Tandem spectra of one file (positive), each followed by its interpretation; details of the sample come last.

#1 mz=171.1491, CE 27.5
55.055|0.07 <C4H7+ (loss of C5H12N2O)>
72.045|0.76 <C3H6NO+ (loss of C6H13N)>
83.086|0.20 <C6H11+ (loss of C3H8N2O)>
84.045|0.03
89.071|0.97 <C3H9N2O+ (loss of C6H10)>
129.070|0.03
130.049|0.03
143.086|0.08
156.093|0.17
171.149|1.00 <C9H19N2O+ (precursor)>
C9H19N2O+; most likely C9H18N2O as [M+H]+. No structure assigned. Estimated probability 0.89.
Possible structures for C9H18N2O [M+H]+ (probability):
3-Cyclohexyl-1,1-dimethylurea, CN(C)C(=O)NC1CCCCC1 (28%)
other (72%)

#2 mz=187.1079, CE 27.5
81.071|0.15 <C6H9+ (loss of C2H6N2O3)>
83.086|0.09 <C6H11+ (loss of C2H4N2O3)>
98.097|0.09 <C6H12N+ (loss of C2H3NO3)>
126.092|0.43 <C7H12NO+ (loss of CH3NO2)>
145.101|0.07
146.060|0.28
151.087|0.06 <C8H11N2O+ (loss of 2 H2O)>
163.977|0.10
169.097|1.00 <C8H13N2O2+ (loss of H2O)>
187.109|0.17 <C8H15N2O3+ (precursor)>
C8H15N2O3+; most likely C8H14N2O3 as [M+H]+. No structure assigned. Estimated probability 0.86.
Possible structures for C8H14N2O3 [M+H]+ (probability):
4-(5-methyl-2-oxoimidazolidin-4-yl)butanoic acid, CC1NC(=O)NC1CCCC(=O)O (28%)
other (72%)

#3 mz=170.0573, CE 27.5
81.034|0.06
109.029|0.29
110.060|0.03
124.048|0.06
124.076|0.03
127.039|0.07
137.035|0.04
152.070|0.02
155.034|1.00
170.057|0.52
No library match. No formula scored well. Low-mass fragments fit 155.034 C7H7O4+, 127.039 C6H7O3+, 109.029 C6H5O2+.

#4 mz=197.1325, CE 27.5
111.985|0.14
132.958|0.18
150.969|0.13
155.085|0.22 <C12H11+ (loss of C3H6)>
155.974|0.18
167.086|0.07 <C13H11+ (loss of C2H6)>
169.101|0.18 <C13H13+ (loss of C2H4)>
173.985|0.11
182.109|0.35 <C14H14+•>
197.133|1.00 <C15H17+ (precursor)>
Best ion formula, uncertain: C15H17+. The call may need more than this one scan. Estimated probability 0.84.
Possible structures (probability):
Lactarofulvene, C=C(C)C1=CC2=C(C=CC2=C)C(C)=CC1 as [M+H]+ (6%)
C=C(C)C1C=C2C(CO)=CC=C2C(C)=CC1 as [M+H-H2O]+ (3%)
2-(3,8-dimethylazulen-5-yl)propan-2-ol, Cc1ccc(C(C)(C)O)cc2c(C)ccc1-2 as [M+H-H2O]+ (in silico) (3%)
other (88%)

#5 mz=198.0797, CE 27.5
56.966|0.03
58.066|0.04
59.050|0.03
60.082|0.09 <C3H10N+ (loss of C3H6O4S)>
85.089|0.05
95.061|0.12
100.113|0.82 <C6H14N+ (loss of H2O4S)>
118.123|1.00 <C6H16NO+ (loss of SO3)>
154.133|0.03
198.079|0.71 <C6H16NO4S+ (precursor)>
Best ion formula, uncertain: C6H16NO4S+. Likely class: Organic sulfuric acids and derivatives. Estimated probability 0.83.
Possible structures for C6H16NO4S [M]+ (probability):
CC(C[N+](C)(C)C)OS(=O)(=O)O (in silico) (21%)
other (79%)

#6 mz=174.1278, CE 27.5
57.034|0.08
106.066|0.02 <C7H8N+ (loss of C5H8)>
118.065|0.07 <C8H8N+ (loss of C4H8)>
132.081|0.21 <C9H10N+ (loss of C3H6)>
144.081|0.04 <C10H10N+ (loss of C2H6)>
145.089|0.04 <C10H11N+•>
146.081|0.06
158.096|0.02 <C11H12N+ (loss of CH4)>
159.104|0.07 <C11H13N+•>
174.128|1.00 <C12H16N+ (precursor)>
Likely 2,2,4-Trimethyl-1,2-dihydroquinoline, CC1=CC(C)(C)Nc2ccccc21 (C12H15N, [M+H]+). Estimated probability 0.75.
Possible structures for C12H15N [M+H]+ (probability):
2,2,4-Trimethyl-1,2-dihydroquinoline, CC1=CC(C)(C)Nc2ccccc21 (75%)
other (25%)

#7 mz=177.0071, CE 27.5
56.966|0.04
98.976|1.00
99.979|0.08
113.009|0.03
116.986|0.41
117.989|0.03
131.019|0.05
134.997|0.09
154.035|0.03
Probably not a sample metabolite as such: calcium adduct ion, CaC4H9O5+. Estimated probability 0.76.

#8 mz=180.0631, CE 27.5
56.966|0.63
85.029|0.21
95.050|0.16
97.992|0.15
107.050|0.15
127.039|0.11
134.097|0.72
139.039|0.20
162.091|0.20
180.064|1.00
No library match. No formula scored well. Low-mass fragments fit 127.039 C6H7O3+, 95.050 C6H7O+.

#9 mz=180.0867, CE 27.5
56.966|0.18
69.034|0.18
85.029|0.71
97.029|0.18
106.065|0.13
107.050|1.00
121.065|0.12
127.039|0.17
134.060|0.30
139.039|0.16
Best ion formula, uncertain: C6H14NO5+.

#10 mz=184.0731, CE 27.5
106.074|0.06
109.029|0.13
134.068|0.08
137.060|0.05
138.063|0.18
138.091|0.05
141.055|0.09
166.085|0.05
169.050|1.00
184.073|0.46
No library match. Candidate ion formulas, none certain: C5H15NO4P+ (score 0.18, explains 55%). Low-mass fragments fit 169.050 C8H9O4+, 141.055 C7H9O3+, 137.060 C8H9O2+, 109.029 C6H5O2+.

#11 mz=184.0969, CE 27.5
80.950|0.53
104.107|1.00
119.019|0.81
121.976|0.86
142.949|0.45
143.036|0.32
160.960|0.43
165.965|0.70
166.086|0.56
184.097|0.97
C9H14NO3+; most likely C9H13NO3 as [M+H]+. No structure assigned. Some main peaks are unassigned, so the spectrum may be mixed.

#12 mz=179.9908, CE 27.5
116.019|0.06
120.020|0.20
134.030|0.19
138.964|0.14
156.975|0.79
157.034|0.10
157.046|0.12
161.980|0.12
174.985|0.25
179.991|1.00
Likely inorganic or metal-containing ion. Estimated probability 0.80.

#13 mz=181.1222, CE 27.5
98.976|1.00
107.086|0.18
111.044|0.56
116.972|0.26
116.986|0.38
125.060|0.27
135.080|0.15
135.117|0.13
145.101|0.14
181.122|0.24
C11H17O2+; most likely C11H16O2 as [M+H]+. No structure assigned.

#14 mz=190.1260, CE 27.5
57.071|0.16 <C4H9+ (loss of C5H11NOS)>
59.991|0.02 <CH2NS+ (loss of C8H18O)>
78.002|0.23 <CH4NOS+ (loss of C8H16)>
86.097|0.08 <C5H12N+ (loss of C4H8OS)>
134.063|0.41 <C5H12NOS+ (loss of C4H8)>
148.079|0.03 <C6H14NOS+ (loss of C3H6)>
149.023|0.06
190.126|1.00 <C9H20NOS+ (precursor)>
C9H20NOS+; most likely C9H19NOS as [M+H]+. No structure assigned. Estimated probability 0.87.

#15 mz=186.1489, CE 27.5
85.029|0.03
114.055|0.05 <C5H8NO2+ (loss of C5H12)>
121.008|0.04
126.055|0.06
139.018|0.03
140.071|0.05
140.143|1.00 <C9H18N+ (loss of CH2O2)>
163.018|0.24
181.029|0.22
186.149|0.77 <C10H20NO2+ (precursor)>
C10H20NO2+; most likely C10H19NO2 as [M+H]+. No structure assigned. Likely class: Carboxylic acids and derivatives. Estimated probability 0.90.

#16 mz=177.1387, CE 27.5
70.066|0.03 <C4H8N+ (loss of C7H9N)>
80.050|0.03 <C5H6N+ (loss of C6H11N)>
81.034|0.08
84.081|0.47 <C5H10N+ (loss of C6H7N)>
108.081|0.16 <C7H10N+ (loss of C4H7N)>
134.097|0.08 <C9H12N+ (loss of C2H5N)>
149.060|0.08
160.112|0.05 <C11H14N+ (loss of NH3)>
162.031|0.03
177.139|1.00 <C11H17N2+ (precursor)>
C11H17N2+; most likely C11H16N2 as [M+H]+. No structure assigned. Estimated probability 0.74.

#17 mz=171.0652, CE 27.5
65.039|0.03
83.050|0.07 <C5H7O+ (loss of C3H4O3)>
84.045|0.06
93.034|0.04
111.044|1.00 <C6H7O2+ (loss of C2H4O2)>
121.040|0.02
125.060|0.03
130.050|0.04
139.039|0.38 <C7H7O3+ (loss of CH4O)>
171.065|0.29 <C8H11O4+ (precursor)>
C8H11O4+; most likely C8H10O4 as [M+H]+. No structure assigned. Estimated probability 0.90.

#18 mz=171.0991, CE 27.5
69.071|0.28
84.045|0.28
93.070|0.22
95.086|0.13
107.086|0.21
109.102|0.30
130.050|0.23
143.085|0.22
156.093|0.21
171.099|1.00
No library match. No formula scored well.

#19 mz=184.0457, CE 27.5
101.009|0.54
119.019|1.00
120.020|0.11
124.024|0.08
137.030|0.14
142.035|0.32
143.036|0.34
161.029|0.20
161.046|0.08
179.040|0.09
Probably not a sample metabolite as such: magnesium adduct ion, MgC6H10NO4+. Estimated probability 0.63.

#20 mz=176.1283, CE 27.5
56.050|0.02
74.061|0.10 <C3H8NO+ (loss of C5H10O2)>
88.076|0.03
98.976|0.18
116.107|0.03
116.972|0.05
116.986|0.09
130.123|1.00 <C7H16NO+ (loss of CH2O2)>
134.996|0.03
176.128|0.08 <C8H18NO3+ (precursor)>
[M+H]+ of C8H17NO3; a weak lead is 2-(2-hydroxyethylamino)-4-methylpentanoic acid, CC(C)CC(NCCO)C(=O)O or something close to it. Likely class: Carboxylic acids and derivatives. Estimated probability 0.54.
Possible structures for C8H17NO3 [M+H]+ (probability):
2-(2-hydroxyethylamino)-4-methylpentanoic acid, CC(C)CC(NCCO)C(=O)O (54%)
other (46%)

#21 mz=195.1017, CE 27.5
81.034|0.12 <C5H5O+ (loss of C6H10O2)>
83.050|0.04 <C5H7O+ (loss of C6H8O2)>
91.055|0.04 <C7H7+ (loss of C4H8O3)>
107.086|0.07 <C8H11+ (loss of C3H4O3)>
109.029|0.08 <C6H5O2+ (loss of C5H10O)>
135.080|0.06 <C9H11O+ (loss of C2H4O2)>
163.075|0.05 <C10H11O2+ (loss of CH4O)>
177.091|0.10 <C11H13O2+ (loss of H2O)>
180.093|0.05
195.102|1.00 <C11H15O3+ (precursor)>
C11H15O3+; most likely C11H14O3 as [M+H]+. No structure assigned. Estimated probability 0.81.
Possible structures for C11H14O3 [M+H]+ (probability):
nectriapyrone, CC=C(C)c1cc(OC)c(C)c(=O)o1 (17%)
6-methoxy-3,5-dimethyl-4-prop-2-enylpyran-2-one, C=CCc1c(C)c(OC)oc(=O)c1C (6%)
6-[(E)-but-2-en-2-yl]-2-methoxy-3-methylpyran-4-one, CC=C(C)c1cc(=O)c(C)c(OC)o1 (3%)
other (74%)

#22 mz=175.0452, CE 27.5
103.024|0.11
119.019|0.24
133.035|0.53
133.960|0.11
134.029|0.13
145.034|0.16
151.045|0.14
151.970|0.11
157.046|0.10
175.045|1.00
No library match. No formula scored well. Precursor loses CH2O to 145.034, C2H2O to 133.035.

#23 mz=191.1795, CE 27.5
69.071|0.12 <C5H9+ (loss of C9H14)>
95.086|0.24 <C7H11+ (loss of C7H12)>
107.086|0.19 <C8H11+ (loss of C6H12)>
109.102|0.26 <C8H13+ (loss of C6H10)>
121.101|0.31 <C9H13+ (loss of C5H10)>
135.117|0.42 <C10H15+ (loss of C4H8)>
149.023|0.31
149.132|0.17 <C11H17+ (loss of C3H6)>
150.027|1.00
191.179|0.63 <C14H23+ (precursor)>
Composition C14H23+; not identified further. Estimated probability 0.93.

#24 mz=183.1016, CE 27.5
67.055|0.33 <C5H7+ (loss of C5H8O3)>
79.055|0.84 <C6H7+ (loss of C4H8O3)>
91.055|0.35 <C7H7+ (loss of C3H8O3)>
95.050|0.69 <C6H7O+ (loss of C4H8O2)>
109.102|0.88 <C8H13+ (loss of C2H2O3)>
119.086|0.53 <C9H11+ (loss of CH2O2 + H2O)>
123.044|0.42 <C7H7O2+ (loss of C3H8O)>
137.096|0.71 <C9H13O+ (loss of CH2O2)>
142.035|0.36
183.102|1.00 <C10H15O3+ (precursor)>
C10H15O3+; most likely C10H14O3 as [M+H]+. No structure assigned. Estimated probability 0.73.

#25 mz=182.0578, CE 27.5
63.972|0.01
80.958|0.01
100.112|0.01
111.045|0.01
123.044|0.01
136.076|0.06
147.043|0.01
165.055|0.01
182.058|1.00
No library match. No formula scored well. Low-mass fragments fit 123.044 C7H7O2+.

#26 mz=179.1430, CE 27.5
67.055|0.52 <C5H7+ (loss of C7H12O)>
79.055|0.34 <C6H7+ (loss of C6H12O)>
81.071|0.50 <C6H9+ (loss of C6H10O)>
91.055|0.26 <C7H7+ (loss of C5H12O)>
93.071|0.25 <C7H9+ (loss of C5H10O)>
95.086|0.46 <C7H11+ (loss of C5H8O)>
119.086|0.21 <C9H11+ (loss of C3H8O)>
133.028|1.00
161.023|0.21
179.143|0.76 <C12H19O+ (precursor)>
Composition C12H19O+; not identified further. Estimated probability 1.00.

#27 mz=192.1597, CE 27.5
59.050|0.10 <C3H7O+ (loss of C6H15NO2)>
98.097|0.49 <C6H12N+ (loss of C3H10O3)>
113.987|0.09
116.107|0.15 <C6H14NO+ (loss of C3H8O2)>
132.958|0.13
150.969|0.11
155.974|0.10
156.138|0.30 <C9H18NO+ (loss of 2 H2O)>
174.149|0.90 <C9H20NO2+ (loss of H2O)>
192.159|1.00 <C9H22NO3+ (precursor)>
Likely Triisopropanolamine, CC(O)CN(CC(C)O)CC(C)O (C9H21NO3, [M+H]+). Likely class: Organonitrogen compounds. Estimated probability 0.85.
Possible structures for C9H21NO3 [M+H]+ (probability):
Triisopropanolamine, CC(O)CN(CC(C)O)CC(C)O (85%)
other (15%)

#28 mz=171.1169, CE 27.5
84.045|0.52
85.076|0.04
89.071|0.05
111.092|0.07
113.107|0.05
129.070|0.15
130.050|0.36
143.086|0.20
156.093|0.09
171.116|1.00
Best ion formula, uncertain: C13H15+. The call may need more than this one scan.

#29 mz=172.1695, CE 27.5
57.071|0.05 <C4H9+ (piece *CCCC)>
60.045|0.11 <C2H6NO+ (loss of C8H16)>
74.097|0.02 <C4H12N+ (loss of C6H10O)>
116.107|0.26 <C6H14NO+ (piece *N(CCCC)C(C)=O)>
130.159|0.23 <C8H20N+ (loss of C2H2O)>
172.170|1.00 <C10H22NO+ (precursor)>
Likely N,N-Dibutylacetamide, CCCCN(CCCC)C(C)=O (C10H21NO, [M+H]+). Estimated probability 0.71.
Possible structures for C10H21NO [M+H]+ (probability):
N,N-Dibutylacetamide, CCCCN(CCCC)C(C)=O (71%)
other (29%)

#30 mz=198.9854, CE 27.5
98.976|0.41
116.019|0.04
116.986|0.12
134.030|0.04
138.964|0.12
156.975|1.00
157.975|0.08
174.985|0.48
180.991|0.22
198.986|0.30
Likely inorganic or metal-containing ion. Estimated probability 0.80.

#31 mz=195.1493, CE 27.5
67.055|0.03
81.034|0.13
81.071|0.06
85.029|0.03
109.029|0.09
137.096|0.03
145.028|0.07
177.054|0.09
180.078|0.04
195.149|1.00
Best ion formula, uncertain: C11H19N2O+.

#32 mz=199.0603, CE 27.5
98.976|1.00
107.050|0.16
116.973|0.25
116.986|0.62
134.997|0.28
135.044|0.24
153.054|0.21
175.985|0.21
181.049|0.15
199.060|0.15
Best ion formula, uncertain: C9H11O5+. Some main peaks are unassigned, so the spectrum may be mixed.

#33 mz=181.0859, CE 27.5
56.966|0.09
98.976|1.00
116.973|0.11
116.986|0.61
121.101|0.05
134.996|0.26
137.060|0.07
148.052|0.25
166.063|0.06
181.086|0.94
Composition C10H13O3+; not identified further. Some main peaks are unassigned, so the spectrum may be mixed.

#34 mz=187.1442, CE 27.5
62.061|0.02 <C2H8NO+ (loss of C7H11NO)>
81.070|0.01 <C6H9+ (loss of C3H10N2O2)>
87.045|0.01 <C4H7O2+ (loss of C5H12N2)>
91.055|0.01 <C7H7+ (loss of C2H12N2O2)>
97.029|0.01 <C5H5O2+ (loss of C4H14N2)>
116.107|0.01 <C6H14NO+ (loss of C3H5NO)>
117.066|0.02 <C4H9N2O2+ (loss of C5H10)>
137.060|0.02
170.117|0.01 <C9H16NO2+ (loss of NH3)>
187.144|1.00 <C9H19N2O2+ (precursor)>
Best ion formula, uncertain: C9H19N2O2+. Estimated probability 0.69.

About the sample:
Species named by the depositors: Taxus wallichiana var. chinensis
Mass spectrometer: Q Exactive
Dataset: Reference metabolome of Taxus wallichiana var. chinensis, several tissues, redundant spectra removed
